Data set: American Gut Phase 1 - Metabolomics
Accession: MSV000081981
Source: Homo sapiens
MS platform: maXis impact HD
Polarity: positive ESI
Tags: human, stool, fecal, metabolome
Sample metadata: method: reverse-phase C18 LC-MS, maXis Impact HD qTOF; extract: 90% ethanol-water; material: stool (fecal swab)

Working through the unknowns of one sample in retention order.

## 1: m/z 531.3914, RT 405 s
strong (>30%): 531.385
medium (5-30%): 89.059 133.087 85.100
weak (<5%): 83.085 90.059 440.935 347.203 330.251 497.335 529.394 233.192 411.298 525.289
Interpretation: Best ion formula, uncertain: C27H56NaO8+. Another ion of the same compound would help confirm this.

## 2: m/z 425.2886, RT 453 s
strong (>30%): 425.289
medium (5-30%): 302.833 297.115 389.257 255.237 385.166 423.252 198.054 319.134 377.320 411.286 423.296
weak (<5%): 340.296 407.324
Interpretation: Best ion formula, uncertain: C22H42NaO6+. A better scan would help confirm this.

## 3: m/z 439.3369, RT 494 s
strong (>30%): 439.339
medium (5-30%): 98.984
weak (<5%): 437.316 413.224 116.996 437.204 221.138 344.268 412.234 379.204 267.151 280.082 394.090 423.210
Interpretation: Best ion formula, uncertain: C24H48NaO5+. Another ion of the same compound would help confirm this.

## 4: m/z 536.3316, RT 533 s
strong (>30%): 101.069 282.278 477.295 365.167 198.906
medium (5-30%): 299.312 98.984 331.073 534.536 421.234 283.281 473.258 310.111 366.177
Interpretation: Low-mass fragments fit 101.069 C4H9N2O+. Formula: undetermined. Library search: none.

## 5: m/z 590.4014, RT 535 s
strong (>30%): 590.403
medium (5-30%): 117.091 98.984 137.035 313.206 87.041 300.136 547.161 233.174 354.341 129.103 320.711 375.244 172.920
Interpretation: Low-mass fragments fit 129.103 C6H13N2O+. Formula: undetermined. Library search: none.

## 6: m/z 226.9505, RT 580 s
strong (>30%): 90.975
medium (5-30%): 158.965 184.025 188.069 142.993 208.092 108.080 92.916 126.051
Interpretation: Reads as salt cluster ion (C3H3O6Na4+). A better scan would help confirm this.

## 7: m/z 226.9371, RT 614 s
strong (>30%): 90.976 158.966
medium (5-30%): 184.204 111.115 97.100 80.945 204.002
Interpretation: Formula: undetermined. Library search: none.

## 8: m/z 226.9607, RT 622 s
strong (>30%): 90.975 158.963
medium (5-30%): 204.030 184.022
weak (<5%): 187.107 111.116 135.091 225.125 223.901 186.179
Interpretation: Reads as inorganic or metal-containing ion. A better scan would help confirm this.

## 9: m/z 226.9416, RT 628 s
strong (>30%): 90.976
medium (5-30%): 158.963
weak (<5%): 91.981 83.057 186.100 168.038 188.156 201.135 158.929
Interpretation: Reads as inorganic or metal-containing ion. A better scan would help confirm this.
